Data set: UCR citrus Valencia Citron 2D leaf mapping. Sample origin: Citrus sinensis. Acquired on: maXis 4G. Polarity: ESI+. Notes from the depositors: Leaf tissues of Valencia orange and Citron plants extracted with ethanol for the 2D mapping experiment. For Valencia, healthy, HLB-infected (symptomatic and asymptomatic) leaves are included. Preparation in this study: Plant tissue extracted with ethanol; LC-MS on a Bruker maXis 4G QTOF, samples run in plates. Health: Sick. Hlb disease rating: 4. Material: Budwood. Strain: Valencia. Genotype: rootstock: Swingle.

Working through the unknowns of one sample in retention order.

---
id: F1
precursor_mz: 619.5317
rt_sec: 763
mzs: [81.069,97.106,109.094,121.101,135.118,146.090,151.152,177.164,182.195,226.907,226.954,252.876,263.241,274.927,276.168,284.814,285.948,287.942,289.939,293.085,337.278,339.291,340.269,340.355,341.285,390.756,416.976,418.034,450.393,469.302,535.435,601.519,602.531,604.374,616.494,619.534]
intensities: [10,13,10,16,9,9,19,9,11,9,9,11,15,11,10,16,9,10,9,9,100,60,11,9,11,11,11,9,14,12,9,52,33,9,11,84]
Ion formula probably C39H71O5+. Some main peaks are unassigned, so the spectrum may be mixed.

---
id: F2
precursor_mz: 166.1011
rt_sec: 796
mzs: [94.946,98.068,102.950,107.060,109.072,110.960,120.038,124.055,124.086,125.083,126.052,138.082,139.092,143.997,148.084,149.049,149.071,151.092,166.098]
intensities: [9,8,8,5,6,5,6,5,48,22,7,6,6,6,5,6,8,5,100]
No annotation.

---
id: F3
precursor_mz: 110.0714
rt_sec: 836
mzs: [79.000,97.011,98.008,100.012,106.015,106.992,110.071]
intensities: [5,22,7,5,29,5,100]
Ion C5H8N3+, likely [M+H]+ of C5H7N3; structure open.

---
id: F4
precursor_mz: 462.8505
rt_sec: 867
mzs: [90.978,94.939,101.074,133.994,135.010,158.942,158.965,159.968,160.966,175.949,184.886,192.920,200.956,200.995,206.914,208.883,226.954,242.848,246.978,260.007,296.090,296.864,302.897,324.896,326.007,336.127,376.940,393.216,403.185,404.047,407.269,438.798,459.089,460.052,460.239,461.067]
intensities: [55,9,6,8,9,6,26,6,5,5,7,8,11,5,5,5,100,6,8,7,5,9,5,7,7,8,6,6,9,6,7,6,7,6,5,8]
Likely inorganic or metal-containing ion.

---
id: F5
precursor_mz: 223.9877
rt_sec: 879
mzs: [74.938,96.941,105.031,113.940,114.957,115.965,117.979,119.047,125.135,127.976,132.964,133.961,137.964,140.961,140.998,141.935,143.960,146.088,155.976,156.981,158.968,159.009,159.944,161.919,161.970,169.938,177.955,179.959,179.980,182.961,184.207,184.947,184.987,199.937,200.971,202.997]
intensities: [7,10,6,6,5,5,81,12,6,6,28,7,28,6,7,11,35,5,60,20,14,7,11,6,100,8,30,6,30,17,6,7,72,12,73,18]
Likely inorganic or metal-containing ion.

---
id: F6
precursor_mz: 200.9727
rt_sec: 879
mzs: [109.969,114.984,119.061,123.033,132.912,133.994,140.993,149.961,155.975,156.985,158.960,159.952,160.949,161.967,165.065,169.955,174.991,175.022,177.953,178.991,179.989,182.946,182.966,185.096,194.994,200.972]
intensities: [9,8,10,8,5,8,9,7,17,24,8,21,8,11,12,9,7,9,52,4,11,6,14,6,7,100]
Likely inorganic or metal-containing ion.

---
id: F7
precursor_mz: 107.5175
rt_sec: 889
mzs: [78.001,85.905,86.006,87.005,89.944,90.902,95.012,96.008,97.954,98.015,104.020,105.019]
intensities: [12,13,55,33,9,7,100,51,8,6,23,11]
No confident match or formula.

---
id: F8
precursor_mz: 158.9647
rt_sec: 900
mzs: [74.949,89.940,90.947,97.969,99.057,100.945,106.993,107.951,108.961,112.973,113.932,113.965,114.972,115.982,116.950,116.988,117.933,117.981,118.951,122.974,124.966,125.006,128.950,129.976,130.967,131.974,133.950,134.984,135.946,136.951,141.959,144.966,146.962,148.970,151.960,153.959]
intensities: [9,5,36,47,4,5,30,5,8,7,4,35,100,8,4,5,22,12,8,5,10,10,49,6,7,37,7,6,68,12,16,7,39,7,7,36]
Likely inorganic or metal-containing ion.
